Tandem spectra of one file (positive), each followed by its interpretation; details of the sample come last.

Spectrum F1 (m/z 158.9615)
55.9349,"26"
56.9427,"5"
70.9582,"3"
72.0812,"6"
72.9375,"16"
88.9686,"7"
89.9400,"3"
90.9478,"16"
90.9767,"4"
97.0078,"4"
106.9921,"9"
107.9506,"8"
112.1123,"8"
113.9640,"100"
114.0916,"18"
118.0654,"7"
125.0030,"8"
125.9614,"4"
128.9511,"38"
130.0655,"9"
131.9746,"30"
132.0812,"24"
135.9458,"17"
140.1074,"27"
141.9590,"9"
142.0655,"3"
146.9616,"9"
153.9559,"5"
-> Likely inorganic or metal-containing ion. Elutes at 68 s.

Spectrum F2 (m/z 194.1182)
57.9315,"2"
58.0656,"19" (C3H8N+)
66.9119,"2"
83.9710,"2"
89.0599,"10"
97.0718,"2"
107.0494,"3" (C7H7O+ (C4H9NO lost))
121.0288,"3" (C7H5O2+ (C4H11N lost))
125.9645,"4"
130.0173,"3"
131.9515,"4"
133.0864,"3"
135.0444,"49" (C8H7O2+ (C3H9N lost))
136.0480,"5"
141.9706,"3"
142.9789,"3"
149.9618,"4"
155.1416,"3"
170.9730,"6"
194.1182,"100" (precursor)
-> Ion formula probably C11H16NO2+. Elutes at 87 s.
Possible structures for C11H16NO2 [M]+ (probability): (3-carboxyphenyl)methyl-trimethylazanium, C[N+](C)(C)Cc1cccc(C(=O)O)c1 (40%); (4-carboxyphenyl)methyl-trimethylazanium, C[N+](C)(C)Cc1ccc(C(=O)O)cc1 (5%); something else (55%)

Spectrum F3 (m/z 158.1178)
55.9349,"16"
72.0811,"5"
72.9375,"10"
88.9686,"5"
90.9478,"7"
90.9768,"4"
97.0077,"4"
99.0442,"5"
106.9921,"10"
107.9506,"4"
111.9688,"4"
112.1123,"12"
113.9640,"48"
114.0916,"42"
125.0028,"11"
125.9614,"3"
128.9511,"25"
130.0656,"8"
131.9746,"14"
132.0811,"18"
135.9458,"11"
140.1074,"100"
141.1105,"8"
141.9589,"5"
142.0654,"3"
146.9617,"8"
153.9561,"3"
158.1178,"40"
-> Ion formula C8H16NO2+; adduct and structure open. Elutes at 65 s.

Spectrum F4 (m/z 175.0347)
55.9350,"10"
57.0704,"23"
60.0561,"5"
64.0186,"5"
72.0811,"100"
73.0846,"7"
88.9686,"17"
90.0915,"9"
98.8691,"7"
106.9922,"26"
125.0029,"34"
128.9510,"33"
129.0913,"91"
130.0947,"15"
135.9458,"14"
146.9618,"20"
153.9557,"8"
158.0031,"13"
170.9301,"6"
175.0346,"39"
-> Low-mass fragments fit 64.0186 C4H2N+. Elutes at 71 s.

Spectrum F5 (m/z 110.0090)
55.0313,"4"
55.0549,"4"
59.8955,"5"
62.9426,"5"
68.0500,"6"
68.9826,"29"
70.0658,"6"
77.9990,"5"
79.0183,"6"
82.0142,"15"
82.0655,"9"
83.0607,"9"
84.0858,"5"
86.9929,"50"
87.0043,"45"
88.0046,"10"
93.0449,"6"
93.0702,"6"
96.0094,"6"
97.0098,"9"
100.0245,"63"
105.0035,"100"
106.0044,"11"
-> Reads as magnesium adduct ion (MgC3H4NO2+). Elutes at 83 s.

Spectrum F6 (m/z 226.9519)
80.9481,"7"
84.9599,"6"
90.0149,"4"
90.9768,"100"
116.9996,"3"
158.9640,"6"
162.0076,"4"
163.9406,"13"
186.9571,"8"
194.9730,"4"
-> Likely inorganic or metal-containing ion. Elutes at 91 s.

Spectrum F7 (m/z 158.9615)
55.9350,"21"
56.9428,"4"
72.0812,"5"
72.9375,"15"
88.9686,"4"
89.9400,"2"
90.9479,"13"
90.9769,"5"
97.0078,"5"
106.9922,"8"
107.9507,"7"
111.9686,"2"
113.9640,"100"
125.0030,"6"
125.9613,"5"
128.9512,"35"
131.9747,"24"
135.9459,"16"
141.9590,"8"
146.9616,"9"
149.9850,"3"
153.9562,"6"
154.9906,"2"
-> Likely inorganic or metal-containing ion. Elutes at 99 s.

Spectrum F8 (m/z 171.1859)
72.0447,"6"
72.0812,"6" (C4H10N+ (C6H13N lost))
83.0858,"3"
84.0809,"2"
84.9600,"17"
86.0967,"7" (C5H12N+ (C5H11N lost))
88.9527,"18"
89.0711,"9"
89.9401,"4"
100.1123,"100" (C6H14N+ (C4H9N lost))
101.1158,"4"
106.9635,"2"
107.0859,"3"
107.9506,"7"
109.1014,"2"
111.0807,"5"
113.1076,"6" (C6H13N2+ (C4H10 lost))
125.9616,"7"
128.1439,"5" (C8H18N+ (C2H5N lost))
130.0174,"6"
130.9668,"27"
131.9301,"6"
142.1468,"24"
148.0277,"3"
148.9772,"31"
149.9407,"7"
154.0866,"8"
171.1860,"8" (precursor)
-> Likely formula C10H22N2 ([M+H]+, ion C10H23N2+). Elutes at 82 s.
Possible structures for C10H22N2 [M+H]+ (probability): N,N,N',N'-tetraethylethene-1,2-diamine, CCN(C=CN(CC)CC)CC (17%); something else (83%)

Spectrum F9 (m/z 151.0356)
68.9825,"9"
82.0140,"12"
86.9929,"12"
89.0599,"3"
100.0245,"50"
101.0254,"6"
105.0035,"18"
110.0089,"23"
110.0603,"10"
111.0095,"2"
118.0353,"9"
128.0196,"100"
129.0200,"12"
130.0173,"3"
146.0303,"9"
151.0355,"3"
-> Reads as magnesium adduct ion (MgC5H7N2O2+). Elutes at 82 s.

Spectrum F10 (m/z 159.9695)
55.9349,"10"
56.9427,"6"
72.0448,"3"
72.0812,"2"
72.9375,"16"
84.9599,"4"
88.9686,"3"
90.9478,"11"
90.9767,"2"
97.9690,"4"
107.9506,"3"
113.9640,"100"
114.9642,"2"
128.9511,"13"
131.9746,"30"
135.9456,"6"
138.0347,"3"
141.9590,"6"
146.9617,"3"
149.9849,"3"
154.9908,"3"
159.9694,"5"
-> Likely inorganic or metal-containing ion. Elutes at 81 s.

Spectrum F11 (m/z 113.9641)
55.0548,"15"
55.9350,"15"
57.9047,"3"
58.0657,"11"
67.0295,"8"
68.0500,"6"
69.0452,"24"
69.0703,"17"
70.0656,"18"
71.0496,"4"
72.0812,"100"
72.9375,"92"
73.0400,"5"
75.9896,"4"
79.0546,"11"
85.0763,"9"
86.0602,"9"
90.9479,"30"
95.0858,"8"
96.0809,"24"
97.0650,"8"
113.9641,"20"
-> Reads as iron adduct ion (FeC2H4NO+). This scan alone may not settle the call. Elutes at 95 s.

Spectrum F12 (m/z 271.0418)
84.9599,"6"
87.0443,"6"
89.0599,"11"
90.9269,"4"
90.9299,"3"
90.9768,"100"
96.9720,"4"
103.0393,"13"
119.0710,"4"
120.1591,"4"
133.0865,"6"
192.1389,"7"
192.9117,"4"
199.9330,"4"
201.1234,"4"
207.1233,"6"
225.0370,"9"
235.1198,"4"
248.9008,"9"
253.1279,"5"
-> Ion formula probably C9H12NaO8+. The call may need more than this one scan. Some main peaks are unassigned, so the spectrum may be mixed. Elutes at 67 s.

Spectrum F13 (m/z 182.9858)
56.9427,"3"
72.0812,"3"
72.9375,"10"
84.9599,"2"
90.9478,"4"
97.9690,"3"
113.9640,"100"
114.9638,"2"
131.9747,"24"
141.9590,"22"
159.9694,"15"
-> Likely inorganic or metal-containing ion. Elutes at 72 s.

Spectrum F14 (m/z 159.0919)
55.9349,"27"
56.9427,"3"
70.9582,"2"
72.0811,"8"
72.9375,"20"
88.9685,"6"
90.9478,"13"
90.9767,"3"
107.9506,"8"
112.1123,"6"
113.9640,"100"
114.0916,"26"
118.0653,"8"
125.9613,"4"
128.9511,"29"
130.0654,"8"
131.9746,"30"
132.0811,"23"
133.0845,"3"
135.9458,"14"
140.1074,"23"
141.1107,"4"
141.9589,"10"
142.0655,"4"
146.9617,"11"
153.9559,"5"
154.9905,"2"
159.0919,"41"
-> Ion formula probably C10H11N2+. Some main peaks are unassigned, so the spectrum may be mixed. Elutes at 67 s.

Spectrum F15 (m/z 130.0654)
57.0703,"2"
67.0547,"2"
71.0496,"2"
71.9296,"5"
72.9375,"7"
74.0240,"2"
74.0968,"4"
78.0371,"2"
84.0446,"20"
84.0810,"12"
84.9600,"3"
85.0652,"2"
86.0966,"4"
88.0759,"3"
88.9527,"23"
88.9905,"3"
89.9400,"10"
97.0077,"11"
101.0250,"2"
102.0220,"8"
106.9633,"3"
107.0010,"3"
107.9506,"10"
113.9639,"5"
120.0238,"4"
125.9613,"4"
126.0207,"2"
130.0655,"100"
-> Ion formula probably C9H8N+. May be an in-source fragment. Elutes at 66 s.

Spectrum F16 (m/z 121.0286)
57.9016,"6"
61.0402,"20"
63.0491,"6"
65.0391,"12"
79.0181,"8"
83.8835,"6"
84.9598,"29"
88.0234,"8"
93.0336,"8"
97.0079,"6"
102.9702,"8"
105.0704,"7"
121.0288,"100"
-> Ion formula C7H5O2+; adduct and structure open. Elutes at 69 s.

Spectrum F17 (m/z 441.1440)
62.9345,"6"
78.9945,"7"
92.0494,"9" (C6H6N+)
94.0653,"53" (C6H8N+)
103.0895,"8"
106.0656,"10" (C7H8N+)
108.0445,"74" (C6H6NO+)
118.0655,"8" (C8H8N+)
124.0873,"60" (C6H10N3+)
156.0113,"11" (C6H6NO2S+)
158.9652,"8"
160.0428,"18" (C6H10NO2S+)
171.0402,"11" (C6H7N2O4+)
186.0332,"9" (C6H8N3O2S+)
196.9179,"8"
201.0342,"8"
204.0441,"100"
214.1493,"8"
249.0613,"24" (C16H11NS+•)
254.1029,"17" (C12H16NO5+)
255.1063,"9" (C13H19O3S+)
270.0983,"9" (C12H16NO6+)
279.0919,"19" (C12H15N4O2S+)
296.1131,"7" (C14H18NO6+)
349.2953,"8"
356.9167,"8"
441.1445,"80" (precursor)
-> Tentatively Cc1cc(C)nc(NS(=O)(=O)c2ccc(NC3OC(CO)C(O)C(O)C3O)cc2)n1 (C18H24N4O7S, [M+H]+). Likely class: Benzene and substituted derivatives. This scan alone may not settle the call. Elutes at 66 s.
Possible structures for C18H24N4O7S [M+H]+ (probability): Cc1cc(C)nc(NS(=O)(=O)c2ccc(NC3OC(CO)C(O)C(O)C3O)cc2)n1 (66%); something else (34%)

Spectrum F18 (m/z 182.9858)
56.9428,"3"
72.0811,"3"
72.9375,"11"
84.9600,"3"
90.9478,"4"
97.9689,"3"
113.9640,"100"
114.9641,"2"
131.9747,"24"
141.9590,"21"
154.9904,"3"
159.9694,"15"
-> Likely inorganic or metal-containing ion. Elutes at 93 s.

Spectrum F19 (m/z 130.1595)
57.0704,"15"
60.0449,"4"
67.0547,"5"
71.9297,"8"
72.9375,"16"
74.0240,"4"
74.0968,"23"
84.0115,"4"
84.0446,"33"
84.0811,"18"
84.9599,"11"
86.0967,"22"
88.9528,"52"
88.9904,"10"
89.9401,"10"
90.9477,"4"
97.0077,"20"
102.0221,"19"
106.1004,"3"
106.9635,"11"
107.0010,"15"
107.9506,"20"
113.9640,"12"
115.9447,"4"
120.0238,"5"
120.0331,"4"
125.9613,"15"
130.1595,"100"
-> Ion formula probably C8H20N+. This scan alone may not settle the call. Some main peaks are unassigned, so the spectrum may be mixed. Elutes at 87 s.

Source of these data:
Organism: Homo sapiens
Mass spectrometer: Q Exactive
Study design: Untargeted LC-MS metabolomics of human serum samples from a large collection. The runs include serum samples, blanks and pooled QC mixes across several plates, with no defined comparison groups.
Sample: material: serum
Title: U19 T1000 Serum Untargeted Metabolomics
Repository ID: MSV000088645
